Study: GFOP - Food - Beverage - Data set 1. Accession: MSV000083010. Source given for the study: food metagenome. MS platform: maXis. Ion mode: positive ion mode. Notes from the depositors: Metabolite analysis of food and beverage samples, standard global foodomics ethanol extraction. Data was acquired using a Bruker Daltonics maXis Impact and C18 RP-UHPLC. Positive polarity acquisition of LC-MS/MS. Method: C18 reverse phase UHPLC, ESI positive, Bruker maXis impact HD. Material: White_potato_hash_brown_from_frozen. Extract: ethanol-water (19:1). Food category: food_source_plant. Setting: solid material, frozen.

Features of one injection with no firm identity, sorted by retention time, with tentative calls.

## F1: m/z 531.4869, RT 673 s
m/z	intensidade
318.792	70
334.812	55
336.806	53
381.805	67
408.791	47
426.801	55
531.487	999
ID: Composition C32H64N2NaO2+; not identified further. Another ion of the same compound would help confirm this.

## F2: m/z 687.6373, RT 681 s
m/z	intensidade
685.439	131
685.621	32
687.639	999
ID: Composition C42H84N2NaO3+; not identified further. Another ion of the same compound would help confirm this.

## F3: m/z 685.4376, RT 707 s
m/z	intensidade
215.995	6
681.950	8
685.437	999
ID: Composition C42H63NaO4P+; not identified further. Another ion of the same compound would help confirm this.

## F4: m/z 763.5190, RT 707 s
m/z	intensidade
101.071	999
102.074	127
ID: Ion formula probably C42H77NaO8P+. Another ion of the same compound would help confirm this. Much of the strong signal is not assigned to this ion.

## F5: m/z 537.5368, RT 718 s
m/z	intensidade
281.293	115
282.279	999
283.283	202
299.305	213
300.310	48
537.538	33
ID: Tentatively N-[2-(hexadecanoylamino)ethyl]hexadecanamide, CCCCCCCCCCCCCCCC(=O)NCCNC(=O)CCCCCCCCCCCCCCC or a related isomer (C34H68N2O2, [M+H]+). Class: Fatty Acyls.
Annotated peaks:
281.293 C18H37N2+
282.279 C18H36NO+
299.305 C18H39N2O+
537.538 precursor
Chance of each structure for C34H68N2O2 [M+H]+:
N-[2-(hexadecanoylamino)ethyl]hexadecanamide, CCCCCCCCCCCCCCCC(=O)NCCNC(=O)CCCCCCCCCCCCCCC (0.68)
other (0.32)

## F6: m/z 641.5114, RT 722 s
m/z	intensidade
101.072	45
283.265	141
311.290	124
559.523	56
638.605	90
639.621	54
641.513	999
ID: Ion formula probably C41H69O5+.
Annotated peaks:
283.265 C18H35O2+
311.290 C20H39O2+
641.513 precursor

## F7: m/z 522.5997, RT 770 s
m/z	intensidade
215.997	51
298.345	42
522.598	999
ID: Composition C36H76N+; not identified further. This scan alone may not settle the call.

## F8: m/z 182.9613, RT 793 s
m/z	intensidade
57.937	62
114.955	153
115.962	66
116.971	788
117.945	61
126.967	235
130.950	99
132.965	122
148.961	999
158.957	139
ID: Reads as inorganic or metal-containing ion.

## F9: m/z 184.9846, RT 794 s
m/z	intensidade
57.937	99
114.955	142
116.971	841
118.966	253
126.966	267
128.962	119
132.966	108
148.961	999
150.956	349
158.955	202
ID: Reads as inorganic or metal-containing ion.
